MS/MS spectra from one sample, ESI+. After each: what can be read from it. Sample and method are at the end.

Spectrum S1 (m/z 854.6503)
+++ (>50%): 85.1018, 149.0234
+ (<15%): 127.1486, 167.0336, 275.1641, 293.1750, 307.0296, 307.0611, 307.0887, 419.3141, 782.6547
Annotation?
Tentatively Diisononyl phthalate, CC(C)CCCCCCOC(=O)c1ccccc1C(=O)OCCCCCCC(C)C or a related isomer (C26H42O4, [2M+NH4]+). Likely class: Benzene and substituted derivatives. Another ion of the same compound would help confirm this. Estimated probability 0.57. Elutes at 383 s.
Peaks: m/z 419.3141 C26H43O4+ | m/z 307.0611 C18H11O5+ | m/z 293.1750 C17H25O4+ | m/z 275.1641 C17H23O3+ | m/z 167.0336 C8H7O4+ | m/z 149.0234 C8H5O3+ | m/z 127.1486 C9H19+ | m/z 85.1018 C6H13+

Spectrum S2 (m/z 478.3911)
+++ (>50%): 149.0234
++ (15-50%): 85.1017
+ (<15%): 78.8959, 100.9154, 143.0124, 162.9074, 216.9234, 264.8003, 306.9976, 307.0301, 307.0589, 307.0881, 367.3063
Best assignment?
Ion formula C29H52NO4+; adduct and structure open. Likely class: Benzene and substituted derivatives. This scan alone may not settle the call. Estimated probability 0.92. Elutes at 397 s.
Peaks: m/z 149.0234 C8H5O3+ | m/z 85.1017 C6H13+

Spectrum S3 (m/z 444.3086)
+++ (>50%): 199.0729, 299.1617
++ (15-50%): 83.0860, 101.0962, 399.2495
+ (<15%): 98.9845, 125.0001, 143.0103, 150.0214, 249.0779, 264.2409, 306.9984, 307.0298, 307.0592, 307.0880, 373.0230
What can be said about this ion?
Ion C20H47NO7P+, likely [M+NH4]+ of C20H43O7P; structure open. Estimated probability 0.83. Elutes at 401 s.
Peaks: m/z 399.2495 C18H40O7P+ loss of C2H7N | m/z 299.1617 C12H28O6P+ | m/z 199.0729 C6H16O5P+ | m/z 143.0103 C2H8O5P+ | m/z 125.0001 C2H6O4P+ | m/z 101.0962 C6H13O+ | m/z 98.9845 H4O4P+ | m/z 83.0860 C6H11+
Ranked candidates for C20H43O7P [M+NH4]+: CCCCCCOCCOP(=O)(OCCOCCCC)OCCOCCCC (in silico) (10%) | something else (90%)

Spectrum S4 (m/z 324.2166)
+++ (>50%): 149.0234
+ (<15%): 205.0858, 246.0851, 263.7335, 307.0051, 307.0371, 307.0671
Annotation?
Best ion formula, uncertain: C18H30NO4+. Likely class: Benzene and substituted derivatives. Estimated probability 0.71. Elutes at 409 s.
Peaks: m/z 149.0234 C8H5O3+

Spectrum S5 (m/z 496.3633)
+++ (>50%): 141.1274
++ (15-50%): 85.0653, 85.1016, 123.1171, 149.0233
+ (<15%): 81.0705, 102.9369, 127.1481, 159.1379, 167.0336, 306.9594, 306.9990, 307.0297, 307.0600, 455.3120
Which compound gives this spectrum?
Best ion formula, uncertain: C28H50NO6+. Estimated probability 0.72. Elutes at 410 s.
Peaks: m/z 167.0336 C8H7O4+ | m/z 159.1379 C9H19O2+ | m/z 149.0233 C8H5O3+ | m/z 141.1274 C9H17O+ | m/z 123.1171 C9H15+ | m/z 85.1016 C6H13+ | m/z 85.0653 C5H9O+ | m/z 81.0705 C6H9+

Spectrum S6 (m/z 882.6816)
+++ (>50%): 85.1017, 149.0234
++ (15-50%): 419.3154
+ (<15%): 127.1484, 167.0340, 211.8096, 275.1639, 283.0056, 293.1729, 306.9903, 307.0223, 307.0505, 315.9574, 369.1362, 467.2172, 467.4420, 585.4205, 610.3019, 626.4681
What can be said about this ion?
Fragments with one fitting formula: 127.1484 C9H19+, 85.1017 C6H13+. Elutes at 411 s.

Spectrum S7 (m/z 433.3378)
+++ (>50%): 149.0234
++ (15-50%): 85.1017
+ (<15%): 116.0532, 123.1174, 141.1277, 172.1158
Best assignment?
Fragments with one fitting formula: 141.1277 C9H17O+, 123.1174 C9H15+, 85.1017 C6H13+. Elutes at 413 s.

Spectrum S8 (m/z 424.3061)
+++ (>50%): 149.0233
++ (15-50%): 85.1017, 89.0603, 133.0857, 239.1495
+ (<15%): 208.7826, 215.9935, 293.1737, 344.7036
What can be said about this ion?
Ion C24H42NO5+, likely [M+NH4]+ of C24H38O5; structure open. Estimated probability 0.72. Elutes at 414 s.
Peaks: m/z 293.1737 C17H25O4+ | m/z 149.0233 C8H5O3+ | m/z 85.1017 C6H13+

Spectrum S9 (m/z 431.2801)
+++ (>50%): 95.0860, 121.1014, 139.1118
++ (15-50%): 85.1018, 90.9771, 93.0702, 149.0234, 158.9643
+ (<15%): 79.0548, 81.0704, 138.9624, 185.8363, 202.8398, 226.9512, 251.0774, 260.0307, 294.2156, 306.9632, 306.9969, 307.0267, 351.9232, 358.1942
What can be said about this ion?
Ranked ion formulas (unconfirmed): C26H39O5+ 0.66. If right, neutral C26H38O5, [M+H]+. Under C26H39O5+: assigned ions: 149.0234 C8H5O3+, 139.1118 C9H15O+, 121.1014 C9H13+, 95.0860 C7H11+, 93.0702 C7H9+, 85.1018 C6H13+, 81.0704 C6H9+, 79.0548 C6H7+. Elutes at 414 s.

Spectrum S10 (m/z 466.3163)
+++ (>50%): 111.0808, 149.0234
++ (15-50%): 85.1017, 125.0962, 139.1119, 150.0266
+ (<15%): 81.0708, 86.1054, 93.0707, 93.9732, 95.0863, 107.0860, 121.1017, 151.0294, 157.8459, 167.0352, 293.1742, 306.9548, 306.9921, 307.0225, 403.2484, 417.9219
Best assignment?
Best ion formula, uncertain: C26H44NO6+. Estimated probability 0.70. Elutes at 415 s.
Peaks: m/z 403.2484 C24H35O5+ loss of C2H9NO | m/z 149.0234 C8H5O3+ | m/z 139.1119 C9H15O+ | m/z 125.0962 C8H13O+ | m/z 121.1017 C9H13+ | m/z 111.0808 C7H11O+ | m/z 95.0863 C7H11+ | m/z 93.0707 C7H9+ | m/z 85.1017 C6H13+ | m/z 81.0708 C6H9+

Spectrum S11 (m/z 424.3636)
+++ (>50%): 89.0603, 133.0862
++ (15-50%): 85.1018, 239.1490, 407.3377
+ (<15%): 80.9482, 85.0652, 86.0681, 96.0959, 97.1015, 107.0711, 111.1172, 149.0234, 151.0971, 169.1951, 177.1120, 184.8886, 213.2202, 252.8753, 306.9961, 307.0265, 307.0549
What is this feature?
Tentatively Laureth-5, CCCCCCCCCCCCOCCOCCOCCOCCOCCO or a related isomer (C22H46O6, [M+NH4]+). Likely class: Organooxygen compounds. Estimated probability 0.66. Elutes at 419 s.
Peaks: m/z 407.3377 C22H47O6+ loss of NH3 | m/z 239.1490 C10H23O6+ | m/z 151.0971 C6H15O4+ | m/z 97.1015 C7H13+ | m/z 85.1018 C6H13+ | m/z 85.0652 C5H9O+
Ranked candidates for C22H46O6 [M+NH4]+: Laureth-5, CCCCCCCCCCCCOCCOCCOCCOCCOCCO (66%) | something else (34%)

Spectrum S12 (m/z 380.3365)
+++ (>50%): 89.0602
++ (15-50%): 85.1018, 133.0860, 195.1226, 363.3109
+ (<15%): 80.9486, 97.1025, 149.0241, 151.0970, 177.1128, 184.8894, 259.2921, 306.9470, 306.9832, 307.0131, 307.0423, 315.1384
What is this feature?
[M+NH4]+ of C20H42O5; probably 3,6,9,12-Tetraoxatetracosan-1-ol, CCCCCCCCCCCCOCCOCCOCCOCCO or a near isomer. Likely class: Organooxygen compounds. Estimated probability 0.72. Elutes at 419 s.
Peaks: m/z 363.3109 C20H43O5+ loss of NH3 | m/z 195.1226 C8H19O5+ | m/z 151.0970 C6H15O4+ | m/z 85.1018 C6H13+
Ranked candidates for C20H42O5 [M+NH4]+: 3,6,9,12-Tetraoxatetracosan-1-ol, CCCCCCCCCCCCOCCOCCOCCOCCO (72%) | 2-[2-[2-[2-(3-methylundecoxy)ethoxy]ethoxy]ethoxy]ethanol, CCCCCCCCC(C)CCOCCOCCOCCOCCO (6%) | something else (22%)

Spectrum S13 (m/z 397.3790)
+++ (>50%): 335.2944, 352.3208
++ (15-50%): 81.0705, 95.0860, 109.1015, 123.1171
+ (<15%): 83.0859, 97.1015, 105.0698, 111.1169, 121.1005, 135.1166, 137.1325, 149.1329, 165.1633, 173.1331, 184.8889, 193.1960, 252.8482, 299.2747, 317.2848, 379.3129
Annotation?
Neutral losses: C2H7N to 352.3208. Fragments with one fitting formula: 137.1325 C10H17+, 135.1166 C10H15+, 123.1171 C9H15+, 109.1015 C8H13+, 97.1015 C7H13+, 95.0860 C7H11+, 83.0859 C6H11+, 81.0705 C6H9+. Ranked ion formulas (unconfirmed): C24H49N2O2+ 0.21. Elutes at 423 s.

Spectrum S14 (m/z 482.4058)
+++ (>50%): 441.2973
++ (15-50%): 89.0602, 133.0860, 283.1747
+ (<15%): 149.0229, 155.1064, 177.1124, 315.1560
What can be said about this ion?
Ion C25H56NO7+, likely [M+NH4]+ of C25H52O7; structure open. Some main peaks are unassigned, so the spectrum may be mixed. Elutes at 424 s.

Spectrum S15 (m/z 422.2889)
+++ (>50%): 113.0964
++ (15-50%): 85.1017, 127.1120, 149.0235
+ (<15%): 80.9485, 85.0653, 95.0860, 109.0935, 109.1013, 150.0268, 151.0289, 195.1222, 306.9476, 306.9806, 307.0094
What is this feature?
Best ion formula, uncertain: C24H40NO5+. This scan alone may not settle the call. Estimated probability 0.84. Elutes at 426 s.
Peaks: m/z 195.1222 C8H19O5+ | m/z 149.0235 C8H5O3+ | m/z 127.1120 C8H15O+ | m/z 113.0964 C7H13O+ | m/z 109.1013 C8H13+ | m/z 95.0860 C7H11+ | m/z 85.1017 C6H13+ | m/z 85.0653 C5H9O+

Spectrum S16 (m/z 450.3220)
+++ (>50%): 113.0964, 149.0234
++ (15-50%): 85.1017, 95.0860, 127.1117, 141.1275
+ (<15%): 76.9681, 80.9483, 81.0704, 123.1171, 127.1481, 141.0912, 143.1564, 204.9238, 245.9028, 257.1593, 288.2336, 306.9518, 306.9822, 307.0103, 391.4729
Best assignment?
Ion C26H44NO5+, likely [M+NH4]+ of C26H40O5; structure open. Likely class: Benzene and substituted derivatives. Estimated probability 0.83. Elutes at 427 s.
Peaks: m/z 288.2336 C19H30NO+ | m/z 149.0234 C8H5O3+ | m/z 141.1275 C9H17O+ | m/z 141.0912 C8H13O2+ | m/z 127.1481 C9H19+ | m/z 127.1117 C8H15O+ | m/z 123.1171 C9H15+ | m/z 113.0964 C7H13O+ | m/z 95.0860 C7H11+ | m/z 85.1017 C6H13+ | m/z 81.0704 C6H9+

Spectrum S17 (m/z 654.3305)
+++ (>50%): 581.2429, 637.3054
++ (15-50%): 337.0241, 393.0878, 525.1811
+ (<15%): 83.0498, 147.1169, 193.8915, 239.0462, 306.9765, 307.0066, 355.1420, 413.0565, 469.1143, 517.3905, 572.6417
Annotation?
Tentatively CC(C)(C)c1ccc(OP2(=O)OCC3(CO2)COP(=O)(Oc2ccc(C(C)(C)C)cc2C(C)(C)C)OC3)c(C(C)(C)C)c1 (C33H50O8P2, [M+NH4]+). Likely class: Organic phosphoric acids and derivatives. Estimated probability 0.66. Elutes at 428 s.
Peaks: m/z 637.3054 C33H51O8P2+ loss of NH3 | m/z 581.2429 C29H43O8P2+ loss of C4H11N | m/z 525.1811 C25H35O8P2+ | m/z 393.0878 C15H23O8P2+ | m/z 337.0241 C11H15O8P2+ | m/z 306.9765 C9H9O8P2+ | m/z 147.1169 C11H15+ | m/z 83.0498 C5H7O+
Ranked candidates for C33H50O8P2 [M+NH4]+: CC(C)(C)c1ccc(OP2(=O)OCC3(CO2)COP(=O)(Oc2ccc(C(C)(C)C)cc2C(C)(C)C)OC3)c(C(C)(C)C)c1 (66%) | something else (34%)

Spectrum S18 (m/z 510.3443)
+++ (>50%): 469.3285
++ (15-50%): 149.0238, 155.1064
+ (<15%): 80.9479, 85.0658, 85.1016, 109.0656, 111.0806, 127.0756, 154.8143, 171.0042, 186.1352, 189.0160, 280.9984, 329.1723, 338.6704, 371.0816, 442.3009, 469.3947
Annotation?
Best ion formula, uncertain: C28H48NO7+. This scan alone may not settle the call. Some main peaks are unassigned, so the spectrum may be mixed. Elutes at 428 s.

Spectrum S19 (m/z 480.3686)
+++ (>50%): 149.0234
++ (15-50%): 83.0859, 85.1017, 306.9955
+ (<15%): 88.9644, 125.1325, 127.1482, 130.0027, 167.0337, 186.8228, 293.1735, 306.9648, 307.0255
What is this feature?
Ion C28H50NO5+, likely [M+NH4]+ of C28H46O5; structure open. Likely class: Benzene and substituted derivatives. Estimated probability 0.85. Elutes at 429 s.
Peaks: m/z 167.0337 C8H7O4+ | m/z 149.0234 C8H5O3+ | m/z 127.1482 C9H19+ | m/z 125.1325 C9H17+ | m/z 85.1017 C6H13+ | m/z 83.0859 C6H11+

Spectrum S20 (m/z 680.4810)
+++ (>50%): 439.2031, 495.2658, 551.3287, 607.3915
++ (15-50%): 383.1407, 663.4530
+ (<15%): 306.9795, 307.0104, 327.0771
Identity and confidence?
[M+NH4]+ of C42H63O4P, probably Tris(2,4-di-tert-butylphenyl)phosphate, CC(C)(C)c1ccc(OP(=O)(Oc2ccc(C(C)(C)C)cc2C(C)(C)C)Oc2ccc(C(C)(C)C)cc2C(C)(C)C)c(C(C)(C)C)c1. Likely class: Organic phosphoric acids and derivatives. Estimated probability 0.75. Elutes at 433 s.
Peaks: m/z 663.4530 C42H64O4P+ loss of NH3 | m/z 607.3915 C38H56O4P+ loss of C4H11N | m/z 551.3287 C34H48O4P+ | m/z 495.2658 C30H40O4P+ | m/z 439.2031 C26H32O4P+ | m/z 383.1407 C22H24O4P+ | m/z 327.0771 C18H16O4P+
Ranked candidates for C42H63O4P [M+NH4]+: Tris(2,4-di-tert-butylphenyl)phosphate, CC(C)(C)c1ccc(OP(=O)(Oc2ccc(C(C)(C)C)cc2C(C)(C)C)Oc2ccc(C(C)(C)C)cc2C(C)(C)C)c(C(C)(C)C)c1 (75%) | something else (25%)

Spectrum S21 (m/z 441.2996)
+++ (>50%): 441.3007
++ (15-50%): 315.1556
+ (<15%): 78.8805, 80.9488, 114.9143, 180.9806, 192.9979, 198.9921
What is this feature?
Best ion formula, uncertain: C28H41O4+. This scan alone may not settle the call. Elutes at 437 s.

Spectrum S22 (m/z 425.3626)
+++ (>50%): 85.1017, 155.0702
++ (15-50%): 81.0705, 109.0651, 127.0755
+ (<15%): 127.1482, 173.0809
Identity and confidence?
[M+H]+ of C26H48O4, probably DINCH, CC(C)CCCCCCOC(=O)C1CCCCC1C(=O)OCCCCCCC(C)C. Likely class: Fatty Acyls. Estimated probability 0.82. Elutes at 439 s.
Peaks: m/z 173.0809 C8H13O4+ | m/z 155.0702 C8H11O3+ | m/z 127.1482 C9H19+ from *CCCCCCC(C)C | m/z 127.0755 C7H11O2+ | m/z 109.0651 C7H9O+ | m/z 85.1017 C6H13+ from *CCCC(C)C | m/z 81.0705 C6H9+
Ranked candidates for C26H48O4 [M+H]+: DINCH, CC(C)CCCCCCOC(=O)C1CCCCC1C(=O)OCCCCCCC(C)C (82%) | dinonyl cyclohexane-1,2-dicarboxylate, CCCCCCCCCOC(=O)C1CCCCC1C(=O)OCCCCCCCCC (4%) | something else (14%)

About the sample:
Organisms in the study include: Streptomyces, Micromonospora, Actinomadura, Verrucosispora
Acquired on: Q Exactive
Extract: ethyl acetate
Medium: medium A1
Time: 7 days
Strain: PTE-056
Material: bacterial culture crude extract
Method: Q Exactive, C18, positive mode
Dataset: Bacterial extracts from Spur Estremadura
